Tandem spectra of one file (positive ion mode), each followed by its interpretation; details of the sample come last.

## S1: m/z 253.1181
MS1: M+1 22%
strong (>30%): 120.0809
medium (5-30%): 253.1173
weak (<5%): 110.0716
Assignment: [M+H]+ of C12H16N2O4; probably H-Phe-Ser-OH, NC(Cc1ccccc1)C(=O)NC(CO)C(=O)O or a near isomer. Class: Carboxylic acids and derivatives. Estimated probability 0.72. RT = 3.5 min Collision energy 32.
Ranked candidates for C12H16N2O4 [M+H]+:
  0.72 H-Phe-Ser-OH, NC(Cc1ccccc1)C(=O)NC(CO)C(=O)O
  0.28 something else
Peak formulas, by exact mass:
  253.1173 precursor
  120.0809 C8H10N+

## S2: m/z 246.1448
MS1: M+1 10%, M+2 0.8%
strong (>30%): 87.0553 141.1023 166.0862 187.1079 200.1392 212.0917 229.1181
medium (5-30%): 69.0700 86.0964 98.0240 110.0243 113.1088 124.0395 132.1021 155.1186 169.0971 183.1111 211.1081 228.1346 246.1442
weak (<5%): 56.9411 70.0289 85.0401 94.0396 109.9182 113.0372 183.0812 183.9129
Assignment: C10H20N3O4+; most likely C10H19N3O4 as [M+H]+. No structure assigned. Class: Carboxylic acids and derivatives. Estimated probability 0.99. RT = 3.5 min Collision energy 32.
Ranked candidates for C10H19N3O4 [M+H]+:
  0.18 Asparaginyl-Isoleucine, CCC(C)C(NC(=O)C(N)CC(N)=O)C(=O)O
  0.04 Asn-Leu, CC(C)CC(NC(=O)C(N)CC(N)=O)C(=O)O
  0.78 something else
Peak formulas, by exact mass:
  246.1442 precursor
  229.1181 C10H17N2O4+ (NH3 lost)
  228.1346 C10H18N3O3+ (H2O lost)
  211.1081 C10H15N2O3+ (H2O + NH3 lost)
  200.1392 C9H18N3O2+ (CH2O2 lost)
  187.1079 C8H15N2O3+ (C2H5NO lost)
  169.0971 C8H13N2O2+ (C2H7NO2 lost)
  166.0862 C9H12NO2+ (CH8N2O2 lost)
  155.1186 C8H15N2O+ (C2H5NO3 lost)
  141.1023 C7H13N2O+
  132.1021 C6H14NO2+
  124.0395 C6H6NO2+
  110.0243 C5H4NO2+
  98.0240 C4H4NO2+
  87.0553 C3H7N2O+
  86.0964 C5H12N+
  85.0401 C3H5N2O+
  70.0289 C3H4NO+
  69.0700 C5H9+

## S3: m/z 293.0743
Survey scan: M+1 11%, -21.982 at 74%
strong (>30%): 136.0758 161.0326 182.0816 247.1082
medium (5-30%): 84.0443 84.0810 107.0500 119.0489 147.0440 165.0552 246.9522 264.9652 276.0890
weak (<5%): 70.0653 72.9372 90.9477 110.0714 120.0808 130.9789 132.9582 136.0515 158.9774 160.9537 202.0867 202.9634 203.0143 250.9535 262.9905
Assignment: C11H14N2NaO6+; most likely C11H14N2O6 as [M+Na]+. No structure assigned. This scan alone may not settle the call. Estimated probability 0.77. RT = 3.4 min Collision energy 32.
Peak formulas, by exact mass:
  182.0816 C9H12NO3+
  165.0552 C9H9O3+
  161.0326 C6H6N2NaO2+
  147.0440 C9H7O2+
  136.0758 C8H10NO+
  119.0489 C8H7O+
  107.0500 C7H7O+
  84.0810 C5H10N+
  84.0443 C4H6NO+

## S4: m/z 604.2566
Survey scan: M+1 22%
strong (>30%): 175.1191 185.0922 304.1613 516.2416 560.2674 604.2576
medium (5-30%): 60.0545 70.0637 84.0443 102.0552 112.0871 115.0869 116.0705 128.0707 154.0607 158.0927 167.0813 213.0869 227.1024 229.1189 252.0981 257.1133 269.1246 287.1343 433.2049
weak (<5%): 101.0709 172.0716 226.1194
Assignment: C23H38N7O12+; most likely C23H37N7O12 as [M+H]+. No structure assigned. Class: Polypeptides. This scan alone may not settle the call. Estimated probability 0.88. RT = 3.4 min Collision energy 32.
Peak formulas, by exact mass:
  604.2576 precursor
  560.2674 C22H38N7O10+ (CO2 lost)
  516.2416 C20H34N7O9+ (C3H4O3 lost)
  433.2049 C16H29N6O8+
  304.1613 C11H22N5O5+
  269.1246 C11H17N4O4+
  257.1133 C11H17N2O5+
  252.0981 C11H14N3O4+
  227.1024 C10H15N2O4+
  226.1194 C10H16N3O3+
  213.0869 C9H13N2O4+
  185.0922 C8H13N2O3+
  175.1191 C6H15N4O2+
  172.0716 C6H10N3O3+
  167.0813 C8H11N2O2+
  158.0927 C6H12N3O2+
  154.0607 C6H8N3O2+
  128.0707 C6H10NO2+
  116.0705 C5H10NO2+
  115.0869 C5H11N2O+
  112.0871 C5H10N3+
  102.0552 C4H8NO2+
  101.0709 C4H9N2O+
  84.0443 C4H6NO+

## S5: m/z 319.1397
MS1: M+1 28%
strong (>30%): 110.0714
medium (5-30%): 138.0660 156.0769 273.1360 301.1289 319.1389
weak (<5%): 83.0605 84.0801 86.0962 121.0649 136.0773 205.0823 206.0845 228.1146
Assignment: Tentatively histidyltyrosine, NC(Cc1cnc[nH]1)C(=O)NC(Cc1ccc(O)cc1)C(=O)O or a related isomer (C15H18N4O4, [M+H]+). Class: Carboxylic acids and derivatives. Estimated probability 0.52. RT = 3.4 min Collision energy 32.
Ranked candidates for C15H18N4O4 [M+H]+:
  0.35 histidyltyrosine, NC(Cc1cnc[nH]1)C(=O)NC(Cc1ccc(O)cc1)C(=O)O
  0.65 something else
Peak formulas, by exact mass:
  319.1389 precursor
  301.1289 C15H17N4O3+ (H2O lost)
  156.0769 C6H10N3O2+
  138.0660 C6H8N3O+
  110.0714 C5H8N3+

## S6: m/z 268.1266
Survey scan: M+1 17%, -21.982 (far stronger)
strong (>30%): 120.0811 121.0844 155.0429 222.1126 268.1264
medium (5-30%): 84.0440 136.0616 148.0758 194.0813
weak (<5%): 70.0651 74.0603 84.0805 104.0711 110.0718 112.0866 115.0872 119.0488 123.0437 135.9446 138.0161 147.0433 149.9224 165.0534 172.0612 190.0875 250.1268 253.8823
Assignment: C10H19N3NaO4+; most likely C10H19N3O4 as [M+Na]+. No structure assigned. Class: Carboxylic acids and derivatives. This scan alone may not settle the call. Estimated probability 0.83. RT = 3.5 min Collision energy 32.
Ranked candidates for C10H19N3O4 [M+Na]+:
  0.07 Ile-Asn, CCC(C)C(N)C(=O)NC(CC(N)=O)C(=O)O
  0.04 leucylasparagine, CC(C)CC(N)C(=O)NC(CC(N)=O)C(=O)O
  0.89 something else
Peak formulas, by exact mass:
  268.1264 precursor
  194.0813 C10H12NO3+ (H7N2NaO lost)
  155.0429 C4H8N2NaO3+
  148.0758 C9H10NO+
  138.0161 C4H5NNaO3+
  123.0437 C7H7O2+
  120.0811 C8H10N+
  110.0718 C5H8N3+
  84.0440 C4H6NO+
  74.0603 C3H8NO+
  70.0651 C4H8N+

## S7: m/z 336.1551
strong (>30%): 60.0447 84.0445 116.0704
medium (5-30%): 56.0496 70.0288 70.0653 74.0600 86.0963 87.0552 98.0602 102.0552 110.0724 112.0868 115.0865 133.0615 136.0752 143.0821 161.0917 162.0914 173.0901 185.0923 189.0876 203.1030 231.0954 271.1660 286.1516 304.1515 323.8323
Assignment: The ion is C16H22N3O5+. This scan alone may not settle the call. Estimated probability 0.95. The spectrum may be mixed. RT = 3.4 min Collision energy 32.
Peak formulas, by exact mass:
  203.1030 C8H15N2O4+
  189.0876 C7H13N2O4+
  185.0923 C8H13N2O3+
  162.0914 C10H12NO+
  161.0917 C6H13N2O3+
  143.0821 C6H11N2O2+
  136.0752 C8H10NO+
  133.0615 C4H9N2O3+
  116.0704 C5H10NO2+
  115.0865 C5H11N2O+
  112.0868 C5H10N3+
  102.0552 C4H8NO2+
  98.0602 C5H8NO+
  87.0552 C3H7N2O+
  86.0963 C5H12N+
  84.0445 C4H6NO+
  74.0600 C3H8NO+
  70.0653 C4H8N+
  70.0288 C3H4NO+
  60.0447 C2H6NO+
  56.0496 C3H6N+

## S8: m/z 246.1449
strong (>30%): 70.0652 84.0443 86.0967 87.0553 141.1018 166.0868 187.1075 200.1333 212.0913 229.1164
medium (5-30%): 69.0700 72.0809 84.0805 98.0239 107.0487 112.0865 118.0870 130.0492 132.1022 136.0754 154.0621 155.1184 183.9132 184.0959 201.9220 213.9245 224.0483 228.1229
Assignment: C10H20N3O4+; most likely C10H19N3O4 as [M+H]+. No structure assigned. Class: Carboxylic acids and derivatives. Estimated probability 0.94. RT = 3.3 min Collision energy 32.
Peak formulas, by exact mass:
  187.1075 C8H15N2O3+ (C2H5NO lost)
  166.0868 C9H12NO2+ (CH8N2O2 lost)
  155.1184 C8H15N2O+ (C2H5NO3 lost)
  154.0621 C8H10O3+•
  141.1018 C7H13N2O+
  136.0754 C8H10NO+
  132.1022 C6H14NO2+
  130.0492 C5H8NO3+
  118.0870 C5H12NO2+
  112.0865 C5H10N3+
  107.0487 C7H7O+
  98.0239 C4H4NO2+
  87.0553 C3H7N2O+
  86.0967 C5H12N+
  84.0805 C5H10N+
  84.0443 C4H6NO+
  72.0809 C4H10N+
  70.0652 C4H8N+
  69.0700 C5H9+

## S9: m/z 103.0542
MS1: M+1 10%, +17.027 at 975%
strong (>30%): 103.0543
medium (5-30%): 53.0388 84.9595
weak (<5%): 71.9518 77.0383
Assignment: The ion is C8H7+. Possibly formed in the source. Estimated probability 0.90. RT = 3.4 min Collision energy 32.
Peak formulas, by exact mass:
  103.0543 precursor
  77.0383 C6H5+ (C2H2 lost)
  53.0388 C4H5+ (C4H2 lost)

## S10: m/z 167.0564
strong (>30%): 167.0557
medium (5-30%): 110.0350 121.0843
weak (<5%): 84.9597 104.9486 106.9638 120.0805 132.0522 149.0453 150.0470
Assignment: Likely 1-Methylxanthine, Cn1c(=O)[nH]c2nc[nH]c2c1=O (C6H6N4O2, [M+H]+). Class: Imidazopyrimidines. Estimated probability 0.87. The spectrum may be mixed. RT = 3.5 min Collision energy 32.
Ranked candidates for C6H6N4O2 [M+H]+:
  0.87 1-Methylxanthine, Cn1c(=O)[nH]c2nc[nH]c2c1=O
  0.13 something else
Peak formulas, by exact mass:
  167.0557 precursor
  110.0350 C4H4N3O+ (C2H3NO lost)

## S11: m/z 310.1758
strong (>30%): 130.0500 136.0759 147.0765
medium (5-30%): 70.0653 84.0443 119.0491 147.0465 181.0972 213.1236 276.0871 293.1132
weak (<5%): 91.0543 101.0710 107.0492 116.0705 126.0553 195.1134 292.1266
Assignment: The ion is C15H24N3O4+. Class: Polypeptides. This scan alone may not settle the call. Estimated probability 0.95. The spectrum may be mixed. RT = 3.4 min Collision energy 32.
Peak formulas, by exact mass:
  213.1236 C10H17N2O3+ (C5H7NO lost)
  181.0972 C9H13N2O2+
  147.0765 C5H11N2O3+
  136.0759 C8H10NO+
  130.0500 C5H8NO3+
  119.0491 C8H7O+
  84.0443 C4H6NO+
  70.0653 C4H8N+

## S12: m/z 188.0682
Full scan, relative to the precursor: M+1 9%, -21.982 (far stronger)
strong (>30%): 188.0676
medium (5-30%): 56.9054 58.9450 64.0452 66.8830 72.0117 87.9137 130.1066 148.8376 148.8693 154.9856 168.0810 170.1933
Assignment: The ion is C9H11NNaO2+. Another ion of the same compound would help confirm this. RT = 3.4 min Collision energy 32.

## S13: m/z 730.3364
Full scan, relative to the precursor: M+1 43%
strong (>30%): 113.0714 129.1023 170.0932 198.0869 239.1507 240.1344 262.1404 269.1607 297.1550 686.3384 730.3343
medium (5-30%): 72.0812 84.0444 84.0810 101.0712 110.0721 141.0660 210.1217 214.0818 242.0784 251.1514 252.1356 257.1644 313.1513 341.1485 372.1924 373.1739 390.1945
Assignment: Small ions: 141.0660 C6H9N2O2+, 129.1023 C6H13N2O+, 113.0714 C5H9N2O+, 101.0712 C4H9N2O+, 84.0810 C5H10N+, 84.0444 C4H6NO+, 72.0812 C4H10N+. Formula: undetermined. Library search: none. RT = 3.5 min Collision energy 32.

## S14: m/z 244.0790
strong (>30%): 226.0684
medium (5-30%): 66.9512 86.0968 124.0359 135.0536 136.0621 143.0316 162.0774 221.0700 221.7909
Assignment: Precursor loses H2O to 226.0684. Ranked ion formulas (unconfirmed): C8H15NNaO6+ (score 0.51, explains 42%); C14H14NOS+ (score 0.27, explains 32%). If right, neutral C8H15NO6, [M+Na]+. If C8H15NNaO6+: fragments: 226.0684 C8H13NNaO5+, 143.0316 C4H8NaO4+, 86.0968 C5H12N+. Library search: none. RT = 3.4 min Collision energy 32.

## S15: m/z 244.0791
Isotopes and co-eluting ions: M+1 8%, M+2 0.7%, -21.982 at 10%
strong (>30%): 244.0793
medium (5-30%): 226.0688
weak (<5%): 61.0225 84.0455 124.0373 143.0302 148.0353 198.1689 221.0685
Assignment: C8H15NNaO6+; most likely C8H15NO6 as [M+Na]+. No structure assigned. Class: Organooxygen compounds. This scan alone may not settle the call. Estimated probability 0.93. RT = 3.5 min Collision energy 32.
Ranked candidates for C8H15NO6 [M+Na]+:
  0.30 N-Acetyl-D-Mannosamine, CC(=O)NC(C=O)C(O)C(O)C(O)CO
  0.07 N-acetylglucosamine, CC(=O)NC1C(O)OC(CO)C(O)C1O
  0.63 something else
Peak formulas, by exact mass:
  244.0793 precursor
  226.0688 C8H13NNaO5+ (H2O lost)
  124.0373 C4H7NNaO2+

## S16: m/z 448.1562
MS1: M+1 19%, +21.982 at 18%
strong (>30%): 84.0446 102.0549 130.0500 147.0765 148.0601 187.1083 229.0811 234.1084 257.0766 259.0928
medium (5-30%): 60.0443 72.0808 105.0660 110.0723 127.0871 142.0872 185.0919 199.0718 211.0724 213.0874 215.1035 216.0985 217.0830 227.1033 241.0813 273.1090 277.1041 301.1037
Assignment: Best ion formula, uncertain: C17H26N3O11+. Estimated probability 0.79. RT = 3.5 min Collision energy 32.
Peak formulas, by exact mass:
  301.1037 C12H17N2O7+
  277.1041 C10H17N2O7+
  273.1090 C11H17N2O6+
  259.0928 C10H15N2O6+
  257.0766 C10H13N2O6+
  241.0813 C10H13N2O5+
  234.1084 C8H16N3O5+
  229.0811 C9H13N2O5+
  227.1033 C10H15N2O4+
  217.0830 C8H13N2O5+
  216.0985 C8H14N3O4+
  215.1035 C9H15N2O4+
  213.0874 C9H13N2O4+
  211.0724 C9H11N2O4+
  199.0718 C8H11N2O4+
  187.1083 C8H15N2O3+
  185.0919 C8H13N2O3+
  148.0601 C5H10NO4+
  147.0765 C5H11N2O3+
  142.0872 C7H12NO2+
  130.0500 C5H8NO3+
  127.0871 C6H11N2O+
  110.0723 C5H8N3+
  105.0660 C3H9N2O2+
  102.0549 C4H8NO2+
  84.0446 C4H6NO+
  72.0808 C4H10N+
  60.0443 C2H6NO+

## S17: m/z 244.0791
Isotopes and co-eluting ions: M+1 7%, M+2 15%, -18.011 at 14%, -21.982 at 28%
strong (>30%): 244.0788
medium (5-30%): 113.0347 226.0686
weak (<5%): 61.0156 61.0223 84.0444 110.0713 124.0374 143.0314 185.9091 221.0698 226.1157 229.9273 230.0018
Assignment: C8H15NNaO6+; most likely C8H15NO6 as [M+Na]+. No structure assigned. Class: Organooxygen compounds. This scan alone may not settle the call. Estimated probability 0.93. RT = 3.5 min Collision energy 32.
Ranked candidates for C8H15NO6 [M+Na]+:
  0.30 N-Acetyl-D-Mannosamine, CC(=O)NC(C=O)C(O)C(O)C(O)CO
  0.07 N-acetylglucosamine, CC(=O)NC1C(O)OC(CO)C(O)C1O
  0.63 something else
Peak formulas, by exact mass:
  244.0788 precursor
  226.0686 C8H13NNaO5+ (H2O lost)
  143.0314 C4H8NaO4+
  124.0374 C4H7NNaO2+
  84.0444 C4H6NO+

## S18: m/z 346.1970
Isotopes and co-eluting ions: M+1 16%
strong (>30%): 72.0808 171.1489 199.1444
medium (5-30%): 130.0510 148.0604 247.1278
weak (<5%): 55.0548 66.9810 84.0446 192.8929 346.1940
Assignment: Tentatively Val-Val-Glu, CC(C)C(N)C(=O)NC(C(=O)NC(CCC(=O)O)C(=O)O)C(C)C or a related isomer (C15H27N3O6, [M+H]+). Class: Polypeptides. Estimated probability 0.65. RT = 3.4 min Collision energy 32.
Ranked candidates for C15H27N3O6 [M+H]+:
  0.65 Val-Val-Glu, CC(C)C(N)C(=O)NC(C(=O)NC(CCC(=O)O)C(=O)O)C(C)C
  0.35 something else
Peak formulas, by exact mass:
  346.1940 precursor
  199.1444 C10H19N2O2+
  171.1489 C9H19N2O+
  148.0604 C5H10NO4+
  130.0510 C5H8NO3+
  72.0808 C4H10N+
  55.0548 C4H7+

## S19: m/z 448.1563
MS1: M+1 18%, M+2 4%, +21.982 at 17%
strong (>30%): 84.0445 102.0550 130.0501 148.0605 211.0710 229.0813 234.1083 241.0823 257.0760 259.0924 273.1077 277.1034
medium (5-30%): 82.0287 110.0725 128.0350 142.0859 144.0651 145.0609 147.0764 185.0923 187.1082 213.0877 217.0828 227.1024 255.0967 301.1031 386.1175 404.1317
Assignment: C17H26N3O11+; most likely C17H25N3O11 as [M+H]+. No structure assigned. Estimated probability 0.97. RT = 3.5 min Collision energy 32.
Peak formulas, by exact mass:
  301.1031 C12H17N2O7+
  277.1034 C10H17N2O7+
  273.1077 C11H17N2O6+
  259.0924 C10H15N2O6+
  241.0823 C10H13N2O5+
  234.1083 C8H16N3O5+
  229.0813 C9H13N2O5+
  227.1024 C10H15N2O4+
  217.0828 C8H13N2O5+
  213.0877 C9H13N2O4+
  211.0710 C9H11N2O4+
  187.1082 C8H15N2O3+
  185.0923 C8H13N2O3+
  148.0605 C5H10NO4+
  147.0764 C5H11N2O3+
  145.0609 C5H9N2O3+
  144.0651 C6H10NO3+
  142.0859 C7H12NO2+
  130.0501 C5H8NO3+
  128.0350 C5H6NO3+
  102.0550 C4H8NO2+
  84.0445 C4H6NO+
  82.0287 C4H4NO+

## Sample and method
Organism: Homo sapiens
Instrument: Thermo Q Exactive HF-X Orbitrap
Preparation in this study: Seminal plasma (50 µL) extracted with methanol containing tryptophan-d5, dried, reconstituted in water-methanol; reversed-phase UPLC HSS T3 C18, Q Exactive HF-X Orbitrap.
Run details: birth outcome: Not-live birth; material: seminal plasma; clinical group: low semen quality; seminal quality: LSQ
Project: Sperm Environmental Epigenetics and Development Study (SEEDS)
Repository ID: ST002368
